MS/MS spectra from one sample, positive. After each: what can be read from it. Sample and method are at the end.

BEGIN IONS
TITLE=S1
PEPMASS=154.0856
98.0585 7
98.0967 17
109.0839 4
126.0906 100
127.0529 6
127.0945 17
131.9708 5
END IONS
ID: Likely Levetiracetam acid, CCC(C(=O)O)N1CCCC1=O (C8H13NO3, [M+H-H2O]+). Elutes at 52 s.
Chance of each structure for C8H13NO3 [M+H-H2O]+: 0.80 Levetiracetam acid, CCC(C(=O)O)N1CCCC1=O; 0.20 something else
Annotated peaks: 98.0967 C6H12N+ loss of C2O2; 126.0906 C7H12NO+ loss of CO

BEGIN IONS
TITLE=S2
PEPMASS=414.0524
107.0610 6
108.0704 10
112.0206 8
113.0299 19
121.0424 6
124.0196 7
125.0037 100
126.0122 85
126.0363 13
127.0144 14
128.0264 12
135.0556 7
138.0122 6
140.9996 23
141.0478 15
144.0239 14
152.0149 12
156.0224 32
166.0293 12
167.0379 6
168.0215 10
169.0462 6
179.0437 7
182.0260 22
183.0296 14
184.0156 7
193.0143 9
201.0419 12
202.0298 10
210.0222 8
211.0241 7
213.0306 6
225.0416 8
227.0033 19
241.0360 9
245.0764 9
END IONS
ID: Tentative composition C14H16N5O6S2+. Elutes at 62 s.
Annotated peaks: 112.0206 C5H6NS+; 121.0424 C3H9N2OS+; 125.0037 C4H3N3S+•; 126.0122 C4H4N3S+; 126.0363 C6H8NS+; 128.0264 C4H6N3S+; 135.0556 C7H7N2O+; 138.0122 C5H4N3S+; 140.9996 C6H5O2S+; 141.0478 C6H9N2S+; 152.0149 C7H6NOS+; 156.0224 C5H6N3OS+; 167.0379 C6H7N4S+; 168.0215 C6H6N3OS+; 179.0437 C8H7N2O3+; 182.0260 C8H8NO2S+; 210.0222 C9H8NO3S+; 245.0764 C9H13N2O6+

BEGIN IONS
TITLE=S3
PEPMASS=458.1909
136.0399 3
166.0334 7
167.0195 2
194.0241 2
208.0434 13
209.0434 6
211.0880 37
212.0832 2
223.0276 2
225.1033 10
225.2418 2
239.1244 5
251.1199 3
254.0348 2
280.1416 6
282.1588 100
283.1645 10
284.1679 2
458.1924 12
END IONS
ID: C23H28N3O7+; most likely C23H27N3O7 as [M+H]+. No structure assigned. Elutes at 80 s.
Chance of each structure for C23H27N3O7 [M+H]+: 0.46 CN1CCN2c3ncc(OC4OC(C(=O)O)C(O)C(O)C4O)cc3Cc3ccccc3C2C1; 0.54 something else
Annotated peaks: 166.0334 C4H8NO6+; 208.0434 C6H10NO7+; 209.0434 C10H9O5+; 280.1416 C17H18N3O+; 282.1588 C17H20N3O+; 458.1924 C23H28N3O7+ precursor

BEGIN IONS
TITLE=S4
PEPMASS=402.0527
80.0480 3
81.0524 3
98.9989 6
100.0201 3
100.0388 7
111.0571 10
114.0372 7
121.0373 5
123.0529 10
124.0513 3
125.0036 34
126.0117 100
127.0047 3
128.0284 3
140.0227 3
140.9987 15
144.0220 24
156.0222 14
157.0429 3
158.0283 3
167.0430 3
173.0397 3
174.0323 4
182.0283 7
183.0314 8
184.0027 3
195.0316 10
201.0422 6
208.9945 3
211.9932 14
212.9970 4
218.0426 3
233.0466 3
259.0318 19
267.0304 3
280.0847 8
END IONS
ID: Tentatively CON=C(C(=O)NC(C(=O)O)C1NC(C(=O)O)=CCS1)c1csc(N)n1 (C13H15N5O6S2, [M+H]+). Class: Lactams. Elutes at 83 s.
Chance of each structure for C13H15N5O6S2 [M+H]+: 0.60 CON=C(C(=O)NC(C(=O)O)C1NC(C(=O)O)=CCS1)c1csc(N)n1; 0.40 something else
Annotated peaks: 100.0388 C4H6NO2+; 114.0372 C5H8NS+; 125.0036 C4H3N3S+•; 126.0117 C4H4N3S+; 140.9987 C4H3N3OS+•; 144.0220 C4H6N3OS+; 156.0222 C5H6N3OS+; 183.0314 C5H11O5S+; 280.0847 C11H14N5O2S+

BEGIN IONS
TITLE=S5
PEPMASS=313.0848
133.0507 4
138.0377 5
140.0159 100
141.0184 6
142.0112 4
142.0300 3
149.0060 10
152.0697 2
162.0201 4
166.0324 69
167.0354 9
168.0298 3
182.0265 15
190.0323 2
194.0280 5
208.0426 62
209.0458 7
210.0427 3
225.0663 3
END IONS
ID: Likely Acetaminophen mercapturate, CC(=O)Nc1ccc(O)c(SCC(NC(C)=O)C(=O)O)c1 (C13H16N2O5S, [M+H]+). Class: Carboxylic acids and derivatives. Elutes at 95 s.
Chance of each structure for C13H16N2O5S [M+H]+: 0.79 Acetaminophen mercapturate, CC(=O)Nc1ccc(O)c(SCC(NC(C)=O)C(=O)O)c1; 0.21 something else
Annotated peaks: 140.0159 C6H6NOS+; 182.0265 C8H8NO2S+ (*Sc1cc(NC(C)=O)ccc1O); 208.0426 C10H10NO2S+

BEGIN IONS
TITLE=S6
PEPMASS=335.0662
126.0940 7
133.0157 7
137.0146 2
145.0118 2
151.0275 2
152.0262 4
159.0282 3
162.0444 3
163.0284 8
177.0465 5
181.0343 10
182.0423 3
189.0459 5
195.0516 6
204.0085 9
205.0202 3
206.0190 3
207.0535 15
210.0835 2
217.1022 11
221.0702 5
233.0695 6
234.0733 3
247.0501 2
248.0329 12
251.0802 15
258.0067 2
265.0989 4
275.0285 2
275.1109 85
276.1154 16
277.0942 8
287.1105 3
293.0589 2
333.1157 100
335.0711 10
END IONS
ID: The ion is C13H16N2NaO5S+. This ion alone may not settle the call. Some main peaks are unassigned, so the spectrum may be mixed. Elutes at 100 s.

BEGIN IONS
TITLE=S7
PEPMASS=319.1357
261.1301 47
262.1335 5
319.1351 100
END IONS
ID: Tentative composition C12H24NaO8+. Elutes at 104 s.
Annotated peaks: 261.1301 C10H22NaO6+ loss of C2H2O2; 319.1351 C12H24NaO8+ precursor

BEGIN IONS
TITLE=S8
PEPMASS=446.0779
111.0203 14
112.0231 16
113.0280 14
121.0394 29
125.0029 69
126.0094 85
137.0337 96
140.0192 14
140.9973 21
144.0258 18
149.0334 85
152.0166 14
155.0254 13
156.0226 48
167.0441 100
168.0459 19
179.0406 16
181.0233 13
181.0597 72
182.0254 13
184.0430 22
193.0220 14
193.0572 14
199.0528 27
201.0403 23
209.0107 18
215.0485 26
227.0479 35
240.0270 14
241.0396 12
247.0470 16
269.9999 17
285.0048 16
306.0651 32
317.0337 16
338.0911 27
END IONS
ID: C15H20N5O7S2+; most likely C15H19N5O7S2 as [M+H]+. No structure assigned. Elutes at 143 s.
Annotated peaks: 112.0231 CH6NO5+; 121.0394 C6H5N2O+; 125.0029 C4H3N3S+•; 137.0337 C6H5N2O2+; 149.0334 C7H5N2O2+; 152.0166 C7H6NOS+; 156.0226 C5H6N3OS+; 167.0441 C7H7N2O3+; 181.0233 C7H5N2O4+; 181.0597 C8H9N2O3+; 182.0254 C8H8NO2S+; 193.0572 C5H13N4S2+; 199.0528 C8H11N2O2S+; 227.0479 C9H11N2O3S+; 269.9999 C9H8N3O3S2+; 306.0651 C12H12N5O3S+; 317.0337 C13H9N4O4S+; 338.0911 C13H16N5O4S+

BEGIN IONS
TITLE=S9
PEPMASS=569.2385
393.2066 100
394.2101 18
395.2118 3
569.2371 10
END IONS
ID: C22H42NaO15+; most likely C22H42O15 as [M+Na]+. No structure assigned. Elutes at 160 s.
Chance of each structure for C22H42O15 [M+Na]+: 0.15 O=C(O)C1OC(OCCOCCOCCOCCOCCOCCOCCOCCO)C(O)C(O)C1O (in silico); 0.85 something else
Annotated peaks: 393.2066 C16H34NaO9+; 569.2371 C22H42NaO15+ precursor

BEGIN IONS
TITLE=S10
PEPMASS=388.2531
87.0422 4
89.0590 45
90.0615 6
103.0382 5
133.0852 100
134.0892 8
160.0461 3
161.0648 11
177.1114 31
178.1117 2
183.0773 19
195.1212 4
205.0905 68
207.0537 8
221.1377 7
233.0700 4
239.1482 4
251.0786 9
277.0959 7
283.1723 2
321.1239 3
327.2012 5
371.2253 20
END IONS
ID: Tentatively Octaethylene glycol, OCCOCCOCCOCCOCCOCCOCCOCCO (C16H34O9, [M+NH4]+). Class: Organooxygen compounds. Elutes at 166 s.
Chance of each structure for C16H34O9 [M+NH4]+: 0.68 Octaethylene glycol, OCCOCCOCCOCCOCCOCCOCCOCCO; 0.32 something else
Annotated peaks: 89.0590 C4H9O2+; 103.0382 C4H7O3+; 133.0852 C6H13O3+; 177.1114 C8H17O4+; 195.1212 C8H19O5+; 239.1482 C10H23O6+; 327.2012 C14H31O8+ loss of C2H7NO; 371.2253 C16H35O9+ loss of NH3

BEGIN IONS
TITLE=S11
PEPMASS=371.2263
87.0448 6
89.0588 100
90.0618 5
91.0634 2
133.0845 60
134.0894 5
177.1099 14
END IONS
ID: Tentatively Octaethylene glycol, OCCOCCOCCOCCOCCOCCOCCOCCO or a related isomer (C16H34O9, [M+H]+). This ion alone may not settle the call. Elutes at 167 s.
Annotated peaks: 89.0588 C4H9O2+; 133.0845 C6H13O3+

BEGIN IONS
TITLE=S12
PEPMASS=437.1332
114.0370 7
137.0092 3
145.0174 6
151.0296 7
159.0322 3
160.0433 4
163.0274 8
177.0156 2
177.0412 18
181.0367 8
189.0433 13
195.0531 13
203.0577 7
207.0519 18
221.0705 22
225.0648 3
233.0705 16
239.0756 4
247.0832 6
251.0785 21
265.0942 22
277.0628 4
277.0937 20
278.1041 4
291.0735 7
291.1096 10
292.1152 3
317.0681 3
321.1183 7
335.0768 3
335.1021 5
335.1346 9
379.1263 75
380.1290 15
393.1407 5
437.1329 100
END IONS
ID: Likely metal adduct ion. Elutes at 170 s.

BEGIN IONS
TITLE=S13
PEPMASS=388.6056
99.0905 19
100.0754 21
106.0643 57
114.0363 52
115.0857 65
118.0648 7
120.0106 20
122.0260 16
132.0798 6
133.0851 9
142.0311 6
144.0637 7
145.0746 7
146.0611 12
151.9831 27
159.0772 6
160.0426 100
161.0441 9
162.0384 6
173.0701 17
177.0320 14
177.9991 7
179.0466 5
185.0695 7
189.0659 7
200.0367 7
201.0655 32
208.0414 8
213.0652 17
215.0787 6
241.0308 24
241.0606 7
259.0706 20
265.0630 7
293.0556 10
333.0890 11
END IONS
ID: Low-mass fragments fit 145.0746 C9H9N2+, 132.0798 C9H10N+, 118.0648 C8H8N+, 115.0857 C5H11N2O+, 106.0643 C7H8N+, 100.0754 C5H10NO+, 99.0905 C5H11N2+. Elutes at 171 s.

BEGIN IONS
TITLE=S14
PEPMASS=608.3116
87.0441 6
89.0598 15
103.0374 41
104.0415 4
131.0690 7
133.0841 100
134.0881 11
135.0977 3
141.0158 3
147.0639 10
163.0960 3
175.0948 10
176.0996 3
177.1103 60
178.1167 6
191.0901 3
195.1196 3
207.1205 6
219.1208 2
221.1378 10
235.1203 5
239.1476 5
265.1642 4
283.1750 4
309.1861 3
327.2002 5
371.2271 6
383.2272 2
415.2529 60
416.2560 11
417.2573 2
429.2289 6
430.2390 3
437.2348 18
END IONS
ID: Tentative composition C24H50NO16+. This ion alone may not settle the call. Some main peaks are unassigned, so the spectrum may be mixed. Elutes at 171 s.

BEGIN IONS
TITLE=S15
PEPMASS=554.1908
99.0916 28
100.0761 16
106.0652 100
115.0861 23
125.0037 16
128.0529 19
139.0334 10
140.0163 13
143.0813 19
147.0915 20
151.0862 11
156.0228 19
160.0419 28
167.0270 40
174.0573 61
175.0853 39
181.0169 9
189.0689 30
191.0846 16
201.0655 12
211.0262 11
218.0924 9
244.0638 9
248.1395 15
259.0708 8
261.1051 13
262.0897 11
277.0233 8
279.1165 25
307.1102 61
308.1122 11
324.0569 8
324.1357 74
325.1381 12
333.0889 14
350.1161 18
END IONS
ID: Low-mass fragments fit 151.0862 C8H11N2O+, 115.0861 C5H11N2O+, 106.0652 C7H8N+, 100.0761 C5H10NO+, 99.0916 C5H11N2+. Elutes at 174 s.

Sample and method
Organism or sample type: Homo sapiens
Acquired on: maXis
Sample metadata: material: plasma
Project: S aureus infection biomarkers
